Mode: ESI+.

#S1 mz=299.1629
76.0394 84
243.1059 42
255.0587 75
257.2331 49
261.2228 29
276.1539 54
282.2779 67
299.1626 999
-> Tentative composition C17H24NaO3+. Another ion of the same compound would help confirm this. RT = 343 s

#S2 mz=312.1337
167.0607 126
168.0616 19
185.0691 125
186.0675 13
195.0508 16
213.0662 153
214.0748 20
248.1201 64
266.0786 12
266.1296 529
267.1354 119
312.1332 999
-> Tentatively CC(C)C(NC(=O)c1cc2c(cn1)[nH]c1ccccc12)C(=O)O (C17H17N3O3, [M+H]+). RT = 297 s.
Peak formulas, by exact mass: 312.1332: C17H18N3O3+ (precursor); 266.1296: C16H16N3O+ (CH2O2 lost); 248.1201: C16H14N3+ (CH2O2 + H2O lost); 213.0662: C12H9N2O2+ (C5H9NO lost); 185.0691: C11H9N2O+ (C6H9NO2 lost); 167.0607: C11H7N2+ (C6H11NO3 lost)
Candidates for C17H17N3O3 [M+H]+, with the chance of each: CC(C)C(NC(=O)c1cc2c(cn1)[nH]c1ccccc12)C(=O)O (0.55); CC(C)C(NC(=O)c1nccc2c1[nH]c1ccccc12)C(=O)O (in silico) (0.05); not listed (0.40)

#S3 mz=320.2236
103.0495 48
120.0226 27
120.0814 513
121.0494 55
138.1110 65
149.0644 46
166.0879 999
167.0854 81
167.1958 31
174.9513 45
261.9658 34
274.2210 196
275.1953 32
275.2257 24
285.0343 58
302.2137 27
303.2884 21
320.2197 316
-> Ion C19H30NO3+, likely [M+H]+ of C19H29NO3; structure open. A better scan would help confirm this. RT = 344 s.
Peak formulas, by exact mass: 320.2197: C19H30NO3+ (precursor); 167.0854: C13H11+ (C6H19NO3 lost); 166.0879: C9H12NO2+ (C10H18O lost); 120.0814: C8H10N+
Candidates for C19H29NO3 [M+H]+, with the chance of each: Phe-C10:0, CCCCCCCCCC(=O)NC(Cc1ccccc1)C(=O)O (0.14); 2-(3,7-dimethyloctanoylamino)-3-phenylpropanoic acid, CC(C)CCCC(C)CC(=O)NC(Cc1ccccc1)C(=O)O (0.07); not listed (0.79)

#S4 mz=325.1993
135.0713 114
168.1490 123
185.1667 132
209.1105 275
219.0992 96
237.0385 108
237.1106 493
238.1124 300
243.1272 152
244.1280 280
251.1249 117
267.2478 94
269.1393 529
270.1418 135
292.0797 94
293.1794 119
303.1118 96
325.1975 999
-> Tentative composition C18H29O5+. A better scan would help confirm this. RT = 339 s

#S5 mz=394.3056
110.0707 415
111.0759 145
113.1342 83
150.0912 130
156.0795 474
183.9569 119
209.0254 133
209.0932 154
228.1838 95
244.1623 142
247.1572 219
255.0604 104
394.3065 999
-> Tentative composition C22H40N3O3+. A better scan would help confirm this. RT = 336 s.
Peak formulas, by exact mass: 394.3065: C22H40N3O3+ (precursor); 209.0932: C10H13N2O3+ (C12H27N lost); 156.0795: C11H10N+; 150.0912: C9H12NO+; 113.1342: C8H17+; 110.0707: C5H8N3+
Candidates for C22H39N3O3 [M+H]+, with the chance of each: C16:0 N-Acyl Histidine, CCCCCCCCCCCCCCCC(=O)NC(Cc1cnc[nH]1)C(=O)O (0.11); not listed (0.89)

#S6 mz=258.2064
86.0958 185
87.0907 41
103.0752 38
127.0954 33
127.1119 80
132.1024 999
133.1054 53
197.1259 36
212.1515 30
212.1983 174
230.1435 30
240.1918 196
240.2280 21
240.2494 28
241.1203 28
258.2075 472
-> Ion C14H28NO3+, likely [M+H]+ of C14H27NO3; structure open. A better scan would help confirm this. RT = 299 s.
Peak formulas, by exact mass: 258.2075: C14H28NO3+ (precursor); 212.1983: C13H26NO+ (CH2O2 lost); 132.1024: C6H14NO2+ (C8H14O lost); 127.1119: C8H15O+ (C6H13NO2 lost); 86.0958: C5H12N+ (C9H16O3 lost)

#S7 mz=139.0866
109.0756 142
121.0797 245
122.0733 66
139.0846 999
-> The ion is C7H11N2O+. A better scan would help confirm this. RT = 289 s

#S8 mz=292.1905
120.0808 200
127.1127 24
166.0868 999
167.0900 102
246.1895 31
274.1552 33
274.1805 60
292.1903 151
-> Tentatively Phe-C8:0, CCCCCCCC(=O)NC(Cc1ccccc1)C(=O)O (C17H25NO3, [M+H]+). Likely class: Carboxylic acids and derivatives. RT = 303 s.
Peak formulas, by exact mass: 292.1903: C17H26NO3+ (precursor); 274.1805: C17H24NO2+ (H2O lost); 166.0868: C9H12NO2+ (C8H14O lost); 120.0808: C8H10N+ (C9H16O3 lost)
Candidates for C17H25NO3 [M+H]+, with the chance of each: Phe-C8:0, CCCCCCCC(=O)NC(Cc1ccccc1)C(=O)O (0.54); not listed (0.46)

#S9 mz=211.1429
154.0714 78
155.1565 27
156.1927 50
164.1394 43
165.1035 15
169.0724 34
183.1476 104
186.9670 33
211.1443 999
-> Tentatively Cyclo(proline-leucine), CC(C)CC1NC(=O)C2CCCN2C1=O or a related isomer (C11H18N2O2, [M+H]+). RT = 319 s

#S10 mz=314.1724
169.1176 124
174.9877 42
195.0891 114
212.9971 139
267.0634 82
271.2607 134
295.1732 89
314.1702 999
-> The ion is C17H25NNaO3+. Another ion of the same compound would help confirm this. RT = 303 s

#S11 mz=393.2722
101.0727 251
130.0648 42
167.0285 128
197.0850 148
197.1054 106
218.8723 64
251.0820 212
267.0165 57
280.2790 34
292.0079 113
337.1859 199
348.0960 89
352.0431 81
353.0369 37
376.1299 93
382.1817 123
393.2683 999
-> The ion is C20H38N2NaO4+. Another ion of the same compound would help confirm this. RT = 325 s

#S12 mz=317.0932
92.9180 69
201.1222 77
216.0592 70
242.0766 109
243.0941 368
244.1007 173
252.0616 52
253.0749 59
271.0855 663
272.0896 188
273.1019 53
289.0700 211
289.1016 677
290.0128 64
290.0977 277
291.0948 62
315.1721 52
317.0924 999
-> Ion C19H13N2O3+, likely [M+H]+ of C19H12N2O3; structure open. A better scan would help confirm this. RT = 302 s.
Peak formulas, by exact mass: 317.0924: C19H13N2O3+ (precursor); 273.1019: C18H13N2O+ (CO2 lost); 271.0855: C18H11N2O+ (CH2O2 lost); 243.0941: C17H11N2+ (C2H2O3 lost)
Candidates for C19H12N2O3 [M+H]+, with the chance of each: 1-benzoyl-9H-pyrido[3,4-b]indole-3-carboxylic acid, O=C(O)c1cc2c([nH]c3ccccc32)c(C(=O)c2ccccc2)n1 (0.15); not listed (0.85)

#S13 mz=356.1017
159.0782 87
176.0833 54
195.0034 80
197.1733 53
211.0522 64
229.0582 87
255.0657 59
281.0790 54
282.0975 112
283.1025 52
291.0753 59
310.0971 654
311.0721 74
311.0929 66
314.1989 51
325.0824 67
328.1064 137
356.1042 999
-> Ion C21H14N3O3+, likely [M+H]+ of C21H13N3O3; structure open. RT = 311 s.
Peak formulas, by exact mass: 356.1042: C21H14N3O3+ (precursor); 328.1064: C20H14N3O2+ (CO lost); 310.0971: C20H12N3O+ (CH2O2 lost); 291.0753: C17H11N2O3+ (C4H3N lost); 229.0582: C12H9N2O3+ (C9H5N lost)

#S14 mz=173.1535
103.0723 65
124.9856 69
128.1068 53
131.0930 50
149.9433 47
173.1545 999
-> Tentative composition C10H21O2+. RT = 331 s

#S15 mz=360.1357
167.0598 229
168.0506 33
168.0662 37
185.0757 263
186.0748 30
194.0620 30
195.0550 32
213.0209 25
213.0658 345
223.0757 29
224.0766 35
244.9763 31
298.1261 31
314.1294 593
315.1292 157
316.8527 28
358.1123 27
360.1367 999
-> Likely O=C(NC(Cc1ccccc1)C(=O)O)c1nccc2c1[nH]c1ccccc12 (C21H17N3O3, [M+H]+). Likely class: Carboxylic acids and derivatives. RT = 315 s.
Peak formulas, by exact mass: 360.1367: C21H18N3O3+ (precursor); 314.1294: C20H16N3O+ (CH2O2 lost); 223.0757: C15H11O2+ (C6H7N3O lost); 213.0658: C12H9N2O2+ (C9H9NO lost); 195.0550: C12H7N2O+ (C9H11NO2 lost); 194.0620: C13H8NO+ (C8H10N2O2 lost); 168.0662: C8H10NO3+ (C13H8N2 lost); 167.0598: C11H7N2+ (C10H11NO3 lost)
Candidates for C21H17N3O3 [M+H]+, with the chance of each: O=C(NC(Cc1ccccc1)C(=O)O)c1nccc2c1[nH]c1ccccc12 (0.71); not listed (0.29)

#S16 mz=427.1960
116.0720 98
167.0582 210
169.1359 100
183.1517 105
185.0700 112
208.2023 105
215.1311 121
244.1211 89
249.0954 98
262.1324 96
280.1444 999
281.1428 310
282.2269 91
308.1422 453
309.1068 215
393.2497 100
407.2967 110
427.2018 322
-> Tentative composition C22H27N4O5+. RT = 285 s.
Peak formulas, by exact mass: 427.2018: C22H27N4O5+ (precursor); 308.1422: C18H18N3O2+ (C4H9NO3 lost); 280.1444: C17H18N3O+ (C5H9NO4 lost); 262.1324: C17H16N3+ (C5H11NO5 lost); 249.0954: C11H13N4O3+ (C11H14O2 lost); 185.0700: C11H9N2O+; 116.0720: C5H10NO2+
Candidates for C22H26N4O5 [M+H]+, with the chance of each: CCC(C)C(NC(=O)c1cc2c(cn1)[nH]c1ccccc12)C(=O)NC(C(=O)O)C(C)O (0.08); CC(C)CC(NC(=O)c1cc2c(cn1)[nH]c1ccccc12)C(=O)NC(C(=O)O)C(C)O (0.08); Cc1nc(C(=O)NC(C(=O)NC(C(=O)O)C(C)O)C(C)C)cc2c1[nH]c1ccccc12 (0.03); not listed (0.81)

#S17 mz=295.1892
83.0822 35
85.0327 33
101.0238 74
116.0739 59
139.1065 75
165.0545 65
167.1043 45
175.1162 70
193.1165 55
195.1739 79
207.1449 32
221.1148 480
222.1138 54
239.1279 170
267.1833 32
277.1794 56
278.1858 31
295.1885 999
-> Ion C17H27O4+, likely [M+H]+ of C17H26O4; structure open. A better scan would help confirm this. RT = 309 s.
Peak formulas, by exact mass: 295.1885: C17H27O4+ (precursor); 277.1794: C17H25O3+ (H2O lost); 239.1279: C13H19O4+ (C4H8 lost); 221.1148: C13H17O3+ (C4H10O lost); 195.1739: C13H23O+ (C4H4O3 lost); 165.0545: C9H9O3+ (C8H18O lost); 101.0238: C4H5O3+ (C13H22O lost)

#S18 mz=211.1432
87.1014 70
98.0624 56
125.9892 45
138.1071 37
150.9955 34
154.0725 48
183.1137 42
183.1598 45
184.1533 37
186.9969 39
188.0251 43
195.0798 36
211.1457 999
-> Tentative composition C11H19N2O2+. A better scan would help confirm this. RT = 287 s

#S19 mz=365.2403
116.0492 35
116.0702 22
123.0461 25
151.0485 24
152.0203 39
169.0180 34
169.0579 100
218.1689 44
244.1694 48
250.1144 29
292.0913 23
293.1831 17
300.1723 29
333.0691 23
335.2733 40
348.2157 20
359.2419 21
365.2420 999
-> Ion C18H34N2NaO4+, likely [M+Na]+ of C18H34N2O4; structure open. Likely class: Carboxylic acids and derivatives. Another ion of the same compound would help confirm this. RT = 311 s.
Peak formulas, by exact mass: 365.2420: C18H34N2NaO4+ (precursor); 348.2157: C18H31NNaO4+ (NH3 lost); 169.0579: C5H10N2NaO3+ (C13H24O lost); 116.0702: C5H10NO2+; 116.0492: C8H6N+

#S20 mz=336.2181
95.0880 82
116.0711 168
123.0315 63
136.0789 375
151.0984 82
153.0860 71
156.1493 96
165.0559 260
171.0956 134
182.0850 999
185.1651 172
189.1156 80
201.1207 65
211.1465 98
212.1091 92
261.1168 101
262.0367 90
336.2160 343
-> Tentative composition C19H30NO4+. Much of the strong signal is not assigned to this ion. RT = 300 s

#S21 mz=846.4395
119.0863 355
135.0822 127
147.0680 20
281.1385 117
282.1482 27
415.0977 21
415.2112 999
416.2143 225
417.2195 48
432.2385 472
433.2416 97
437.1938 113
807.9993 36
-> Tentative composition C48H64NO12+. Another ion of the same compound would help confirm this. RT = 312 s.
Peak formulas, by exact mass: 415.2112: C24H31O6+; 281.1385: C15H21O5+; 119.0863: C9H11+

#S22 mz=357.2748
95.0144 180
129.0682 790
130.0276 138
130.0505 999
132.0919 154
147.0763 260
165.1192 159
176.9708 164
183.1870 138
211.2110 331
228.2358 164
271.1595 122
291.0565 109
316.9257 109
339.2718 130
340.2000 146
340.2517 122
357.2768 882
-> Likely Gln-C14:0, CCCCCCCCCCCCCC(=O)NC(CCC(N)=O)C(=O)O or a close isomer (C19H36N2O4, [M+H]+). Likely class: Carboxylic acids and derivatives. RT = 336 s.
Peak formulas, by exact mass: 357.2768: C19H37N2O4+ (precursor); 340.2517: C19H34NO4+ (NH3 lost); 183.1870: C11H23N2+ (C8H14O4 lost); 147.0763: C5H11N2O3+; 130.0505: C5H8NO3+; 129.0682: C10H9+; 95.0144: C5H3O2+
Candidates for C19H36N2O4 [M+H]+, with the chance of each: Gln-C14:0, CCCCCCCCCCCCCC(=O)NC(CCC(N)=O)C(=O)O (0.38); 2-amino-5-oxo-5-(tetradecanoylamino)pentanoic acid, CCCCCCCCCCCCCC(=O)NC(=O)CCC(N)C(=O)O (0.06); 5-amino-5-oxo-4-(tetradecanoylamino)pentanoic acid, CCCCCCCCCCCCCC(=O)NC(CCC(=O)O)C(N)=O (0.06); not listed (0.50)

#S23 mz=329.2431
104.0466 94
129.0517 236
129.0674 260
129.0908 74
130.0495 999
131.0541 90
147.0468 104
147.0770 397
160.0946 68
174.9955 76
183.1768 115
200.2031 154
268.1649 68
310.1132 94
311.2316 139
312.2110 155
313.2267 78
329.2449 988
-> Likely 5-amino-2-(dodecanoylamino)-5-oxopentanoic acid, CCCCCCCCCCCC(=O)NC(CCC(N)=O)C(=O)O or a close isomer (C17H32N2O4, [M+H]+). Likely class: Carboxylic acids and derivatives. RT = 297 s.
Peak formulas, by exact mass: 329.2449: C17H33N2O4+ (precursor); 311.2316: C17H31N2O3+ (H2O lost); 147.0770: C5H11N2O3+ (C12H22O lost); 130.0495: C5H8NO3+ (C12H25NO lost); 129.0908: C7H13O2+; 129.0674: C5H9N2O2+
Candidates for C17H32N2O4 [M+H]+, with the chance of each: 5-amino-2-(dodecanoylamino)-5-oxopentanoic acid, CCCCCCCCCCCC(=O)NC(CCC(N)=O)C(=O)O (0.32); not listed (0.68)

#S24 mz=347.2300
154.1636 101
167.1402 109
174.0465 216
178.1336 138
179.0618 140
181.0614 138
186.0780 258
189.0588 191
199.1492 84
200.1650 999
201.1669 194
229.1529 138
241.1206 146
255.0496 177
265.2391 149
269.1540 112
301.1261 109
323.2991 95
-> Formula candidates: C20H31N2O3+ (score 0.09, explains 61%). RT = 291 s

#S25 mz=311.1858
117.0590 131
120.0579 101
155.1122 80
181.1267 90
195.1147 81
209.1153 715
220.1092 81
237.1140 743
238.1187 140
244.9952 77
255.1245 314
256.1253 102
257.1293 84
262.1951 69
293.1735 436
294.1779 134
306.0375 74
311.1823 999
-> Tentative composition C17H27O5+. A better scan would help confirm this. RT = 293 s.
Peak formulas, by exact mass: 311.1823: C17H27O5+ (precursor); 293.1735: C17H25O4+ (H2O lost); 255.1245: C13H19O5+ (C4H8 lost); 237.1140: C13H17O4+ (C4H10O lost); 209.1153: C12H17O3+ (C5H10O2 lost); 195.1147: C15H15+ (C2H12O5 lost)

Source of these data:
Organism: Staphylococcus epidermidis
Instrument: maXis
Sample: setting: healthy human skin isolate; material: bacterial culture supernatant extract; medium: Tryptic Soy Broth; extract: methanol
Data set: Staphylococcus healthy skin isolates
